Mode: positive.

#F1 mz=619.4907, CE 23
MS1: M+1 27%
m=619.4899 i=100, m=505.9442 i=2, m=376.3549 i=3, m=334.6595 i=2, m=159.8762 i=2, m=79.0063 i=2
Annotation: Tentative composition C36H68NaO6+. This ion alone may not settle the call. It comes off at 457 s.

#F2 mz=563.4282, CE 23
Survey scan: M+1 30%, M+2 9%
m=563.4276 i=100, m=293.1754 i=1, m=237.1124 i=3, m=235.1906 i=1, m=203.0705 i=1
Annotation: Tentative composition C32H60NaO6+. It comes off at 462 s.
Fragment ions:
235.1906 = C12H27O4+
237.1124 = C13H17O4+
293.1754 = C17H25O4+
563.4276 = C32H60NaO6+ (precursor)

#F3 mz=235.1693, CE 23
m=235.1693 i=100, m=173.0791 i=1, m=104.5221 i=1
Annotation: Composition C15H23O2+; not identified further. This scan alone may not settle the call. It comes off at 464 s.

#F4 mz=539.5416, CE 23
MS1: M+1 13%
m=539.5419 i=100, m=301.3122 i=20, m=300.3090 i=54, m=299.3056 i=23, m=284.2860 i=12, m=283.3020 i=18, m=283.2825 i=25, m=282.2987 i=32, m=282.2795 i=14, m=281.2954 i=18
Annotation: Tentative composition C34H69N2O2+. What was isolated is the M+2 isotope of that ion. It comes off at 464 s.

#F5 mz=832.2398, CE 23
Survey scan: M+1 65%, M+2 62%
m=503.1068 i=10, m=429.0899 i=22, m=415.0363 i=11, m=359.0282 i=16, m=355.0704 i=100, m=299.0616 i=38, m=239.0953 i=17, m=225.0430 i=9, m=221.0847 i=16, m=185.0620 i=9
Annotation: Likely siloxane background ion. Estimated probability 0.95. It comes off at 466 s.

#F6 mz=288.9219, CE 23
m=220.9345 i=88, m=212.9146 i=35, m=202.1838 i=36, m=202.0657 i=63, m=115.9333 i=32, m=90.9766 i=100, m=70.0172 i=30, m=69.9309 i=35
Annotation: Likely inorganic or metal-containing ion. Estimated probability 0.65. It comes off at 466 s.

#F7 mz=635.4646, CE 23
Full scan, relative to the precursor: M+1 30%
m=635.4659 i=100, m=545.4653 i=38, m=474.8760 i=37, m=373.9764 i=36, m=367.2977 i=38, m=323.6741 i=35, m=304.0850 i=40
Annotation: Tentative composition C36H68KO6+. This ion alone may not settle the call. It comes off at 467 s.

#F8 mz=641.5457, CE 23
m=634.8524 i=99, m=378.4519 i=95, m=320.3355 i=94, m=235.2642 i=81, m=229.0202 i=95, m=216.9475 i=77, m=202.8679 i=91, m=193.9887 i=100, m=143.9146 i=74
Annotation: Tentative composition C40H74NaO4+. This ion alone may not settle the call. The spectrum may be mixed. It comes off at 468 s.

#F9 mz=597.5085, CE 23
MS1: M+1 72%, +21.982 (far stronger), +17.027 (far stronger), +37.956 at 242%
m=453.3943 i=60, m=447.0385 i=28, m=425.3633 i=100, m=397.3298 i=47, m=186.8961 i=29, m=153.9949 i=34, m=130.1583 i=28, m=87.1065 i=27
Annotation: Composition C36H69O6+; not identified further. This ion alone may not settle the call. It comes off at 468 s.

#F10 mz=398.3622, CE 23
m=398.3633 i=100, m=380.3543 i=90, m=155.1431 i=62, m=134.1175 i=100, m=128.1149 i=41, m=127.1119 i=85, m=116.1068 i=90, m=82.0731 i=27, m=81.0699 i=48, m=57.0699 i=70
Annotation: Unassigned. The spectrum may be mixed. It comes off at 469 s.

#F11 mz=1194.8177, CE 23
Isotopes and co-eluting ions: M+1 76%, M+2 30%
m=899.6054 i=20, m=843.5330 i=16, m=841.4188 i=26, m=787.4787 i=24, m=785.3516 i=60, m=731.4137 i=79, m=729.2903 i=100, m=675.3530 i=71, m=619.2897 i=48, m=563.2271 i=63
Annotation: Tentative composition C73H112NO12+. Estimated probability 0.35. It comes off at 469 s.
Fragment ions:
675.3530 = C40H51O9+
729.2903 = C41H45O12+
731.4137 = C44H59O9+
785.3516 = C45H53O12+
787.4787 = C48H67O9+

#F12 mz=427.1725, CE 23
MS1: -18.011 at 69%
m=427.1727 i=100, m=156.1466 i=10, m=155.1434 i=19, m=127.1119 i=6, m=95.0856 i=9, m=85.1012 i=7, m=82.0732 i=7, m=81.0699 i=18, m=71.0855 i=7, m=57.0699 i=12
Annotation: Formula candidates: C17H32O10P+, score 0.52; C22H28NaO7+, score 0.38. If right, neutral C17H31O10P, [M+H]+. If C17H32O10P+: fragments: 155.1434 C10H19O+, 127.1119 C8H15O+, 95.0856 C7H11+, 85.1012 C6H13+, 81.0699 C6H9+, 71.0855 C5H11+, 57.0699 C4H9+. It comes off at 472 s.

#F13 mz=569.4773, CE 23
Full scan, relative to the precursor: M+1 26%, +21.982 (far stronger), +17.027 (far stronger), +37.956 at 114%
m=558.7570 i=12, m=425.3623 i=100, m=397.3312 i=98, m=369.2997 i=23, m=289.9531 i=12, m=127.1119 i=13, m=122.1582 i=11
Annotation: Tentative composition C34H65O6+. It comes off at 473 s.
Fragment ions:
127.1119 = C8H15O+
369.2997 = C22H41O4+
397.3312 = C24H45O4+
425.3623 = C26H49O4+

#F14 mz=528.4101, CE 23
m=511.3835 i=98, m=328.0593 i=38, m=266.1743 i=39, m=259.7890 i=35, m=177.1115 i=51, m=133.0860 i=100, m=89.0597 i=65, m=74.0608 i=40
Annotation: Tentative composition C26H58NO9+. Estimated probability 0.75. It comes off at 476 s.
Fragment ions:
89.0597 = C4H9O2+
133.0860 = C6H13O3+
177.1115 = C8H17O4+
266.1743 = C15H24NO3+
511.3835 = C26H55O9+ (NH3 lost)

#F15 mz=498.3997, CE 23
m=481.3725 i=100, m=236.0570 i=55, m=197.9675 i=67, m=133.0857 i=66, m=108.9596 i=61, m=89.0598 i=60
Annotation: Tentative composition C25H56NO8+. The call may need more than this one scan. Estimated probability 0.75. It comes off at 476 s.
Structure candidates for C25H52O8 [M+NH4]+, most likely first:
CCCCCCCCCCCOCCOCCOCCOCCOCCOCCOCCO: 0.38
none of these: 0.62
Fragment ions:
89.0598 = C4H9O2+
133.0857 = C6H13O3+
481.3725 = C25H53O8+ (NH3 lost)

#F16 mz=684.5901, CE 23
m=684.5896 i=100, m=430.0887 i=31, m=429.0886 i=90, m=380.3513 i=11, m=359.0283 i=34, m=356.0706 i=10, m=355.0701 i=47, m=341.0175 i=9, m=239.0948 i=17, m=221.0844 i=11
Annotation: Composition C42H79NNaO4+; not identified further. This ion alone may not settle the call. The spectrum may be mixed. It comes off at 479 s.

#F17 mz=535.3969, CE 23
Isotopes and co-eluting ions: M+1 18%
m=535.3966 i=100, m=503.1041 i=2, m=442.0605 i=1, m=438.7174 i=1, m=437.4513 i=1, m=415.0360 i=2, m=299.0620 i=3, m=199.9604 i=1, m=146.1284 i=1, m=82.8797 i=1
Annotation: Tentative composition C30H56NaO6+. This ion alone may not settle the call. It comes off at 481 s.

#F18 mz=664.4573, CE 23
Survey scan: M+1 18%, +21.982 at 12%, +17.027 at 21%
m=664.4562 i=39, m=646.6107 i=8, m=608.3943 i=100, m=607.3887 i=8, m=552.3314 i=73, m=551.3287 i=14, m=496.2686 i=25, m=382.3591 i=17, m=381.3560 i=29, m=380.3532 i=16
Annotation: Composition C42H64O4P+; not identified further. What was isolated is the M+1 isotope of that ion. It comes off at 482 s.

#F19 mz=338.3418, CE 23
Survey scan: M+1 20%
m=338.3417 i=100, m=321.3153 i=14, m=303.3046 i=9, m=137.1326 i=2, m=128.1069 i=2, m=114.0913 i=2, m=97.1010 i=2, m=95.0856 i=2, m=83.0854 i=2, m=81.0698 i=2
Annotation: Tentatively the lipid FA 22:1 amide (C22H43NO, [M+H]+). Estimated probability 0.66. It comes off at 484 s.
Fragment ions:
81.0698 = C6H9+
83.0854 = C6H11+
95.0856 = C7H11+
97.1010 = C7H13+
114.0913 = C6H12NO+
128.1069 = C7H14NO+
137.1326 = C10H17+
303.3046 = C22H39+ (H2O + NH3 lost)
321.3153 = C22H41O+ (NH3 lost)
338.3417 = C22H44NO+ (precursor)

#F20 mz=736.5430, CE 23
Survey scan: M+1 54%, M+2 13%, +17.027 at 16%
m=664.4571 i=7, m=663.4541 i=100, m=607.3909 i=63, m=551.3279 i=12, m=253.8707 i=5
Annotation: Formula candidates: C46H75NO4P+, score 0.22. It comes off at 492 s.

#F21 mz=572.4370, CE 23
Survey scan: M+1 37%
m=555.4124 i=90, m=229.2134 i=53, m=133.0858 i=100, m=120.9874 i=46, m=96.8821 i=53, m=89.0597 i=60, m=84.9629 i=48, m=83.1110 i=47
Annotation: Tentative composition C28H62NO10+. It comes off at 496 s.

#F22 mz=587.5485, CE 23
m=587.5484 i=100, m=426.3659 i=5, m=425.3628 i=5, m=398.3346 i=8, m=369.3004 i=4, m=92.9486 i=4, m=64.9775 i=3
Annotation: Composition C36H72N2NaO2+; not identified further. This ion alone may not settle the call. The spectrum may be mixed. It comes off at 496 s.

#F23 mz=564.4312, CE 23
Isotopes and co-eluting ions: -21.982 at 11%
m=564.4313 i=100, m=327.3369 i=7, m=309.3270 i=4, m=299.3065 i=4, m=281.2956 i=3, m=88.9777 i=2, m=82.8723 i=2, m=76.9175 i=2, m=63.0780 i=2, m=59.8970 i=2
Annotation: Tentative composition C32H60NaO6+. What was isolated is the M+1 isotope of that ion. It comes off at 497 s.

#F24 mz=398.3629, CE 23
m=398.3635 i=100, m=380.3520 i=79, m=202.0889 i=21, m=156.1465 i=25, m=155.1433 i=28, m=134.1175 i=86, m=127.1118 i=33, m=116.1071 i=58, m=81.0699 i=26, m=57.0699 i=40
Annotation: Precursor loses H2O to 380.3520. Formula candidates: C24H48NO3+, score 0.96. If right, neutral C24H47NO3, [M+H]+. If C24H48NO3+: assigned ions: 380.3520 C24H46NO2+, 155.1433 C10H19O+, 134.1175 C6H16NO2+, 127.1118 C8H15O+, 116.1071 C6H14NO+, 81.0699 C6H9+, 57.0699 C4H9+. The spectrum may be mixed. It comes off at 497 s.

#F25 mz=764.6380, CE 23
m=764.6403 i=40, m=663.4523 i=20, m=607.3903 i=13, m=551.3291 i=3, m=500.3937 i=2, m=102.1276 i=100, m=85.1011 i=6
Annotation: Unassigned. The spectrum may be mixed. It comes off at 498 s.

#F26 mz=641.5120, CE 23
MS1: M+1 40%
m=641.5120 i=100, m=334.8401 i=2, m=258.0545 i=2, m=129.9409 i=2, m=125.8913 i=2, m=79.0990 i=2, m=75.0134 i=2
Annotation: Tentative composition C39H70NaO5+. This ion alone may not settle the call. It comes off at 504 s.

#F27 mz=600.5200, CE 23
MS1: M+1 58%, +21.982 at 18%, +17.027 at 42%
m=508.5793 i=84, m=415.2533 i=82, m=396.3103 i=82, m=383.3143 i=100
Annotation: C35H70NO6+; most likely C35H66O6 as [M+NH4]+. No structure assigned. Much of the strong signal is not assigned to this ion. It comes off at 508 s.

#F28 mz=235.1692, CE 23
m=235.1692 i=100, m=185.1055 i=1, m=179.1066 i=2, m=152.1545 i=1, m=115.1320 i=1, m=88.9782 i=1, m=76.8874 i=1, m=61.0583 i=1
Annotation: Tentative composition C15H23O2+. It comes off at 508 s.

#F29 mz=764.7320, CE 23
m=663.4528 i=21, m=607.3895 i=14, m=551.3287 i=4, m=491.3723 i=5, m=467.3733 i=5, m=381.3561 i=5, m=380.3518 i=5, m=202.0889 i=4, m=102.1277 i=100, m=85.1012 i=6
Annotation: No annotation. The spectrum may be mixed. It comes off at 511 s.

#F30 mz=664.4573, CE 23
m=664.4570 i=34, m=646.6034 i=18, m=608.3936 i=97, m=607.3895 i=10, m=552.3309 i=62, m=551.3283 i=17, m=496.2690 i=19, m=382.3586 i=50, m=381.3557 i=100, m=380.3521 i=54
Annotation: Composition C42H64O4P+; not identified further. What was isolated is the M+1 isotope of that ion. The spectrum may be mixed. It comes off at 512 s.

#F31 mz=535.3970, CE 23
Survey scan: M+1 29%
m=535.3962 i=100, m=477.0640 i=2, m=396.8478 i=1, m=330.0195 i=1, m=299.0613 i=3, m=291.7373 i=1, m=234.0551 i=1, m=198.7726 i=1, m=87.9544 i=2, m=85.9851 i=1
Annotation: Tentative composition C30H56NaO6+. This ion alone may not settle the call. It comes off at 513 s.

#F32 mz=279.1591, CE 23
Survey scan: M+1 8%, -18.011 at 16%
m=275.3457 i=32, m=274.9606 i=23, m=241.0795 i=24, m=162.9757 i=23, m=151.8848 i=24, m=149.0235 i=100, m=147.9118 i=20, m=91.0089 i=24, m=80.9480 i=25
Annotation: Tentative composition C16H23O4+. It comes off at 518 s.

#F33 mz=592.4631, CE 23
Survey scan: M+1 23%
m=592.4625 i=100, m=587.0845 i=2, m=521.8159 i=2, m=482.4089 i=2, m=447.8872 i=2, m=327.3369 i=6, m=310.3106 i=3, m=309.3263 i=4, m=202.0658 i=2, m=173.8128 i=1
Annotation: Tentative composition C34H64NaO6+. What was isolated is the M+1 isotope of that ion. It comes off at 524 s.

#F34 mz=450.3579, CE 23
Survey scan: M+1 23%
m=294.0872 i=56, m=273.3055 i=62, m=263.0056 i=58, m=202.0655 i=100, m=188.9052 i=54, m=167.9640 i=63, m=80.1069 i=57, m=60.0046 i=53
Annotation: Tentative composition C27H48NO4+. Much of the strong signal is not assigned to this ion. It comes off at 525 s.

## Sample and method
Organism or sample type: Homo sapiens
Mass spectrometer: Thermo Orbitrap Exploris 240
Material: cultured fibroblast cells
Time: 48 hours post infection
Strain: HFF-hTERT fibroblasts
Treatment: HCMV infection (TB40/E-GFP)
Title: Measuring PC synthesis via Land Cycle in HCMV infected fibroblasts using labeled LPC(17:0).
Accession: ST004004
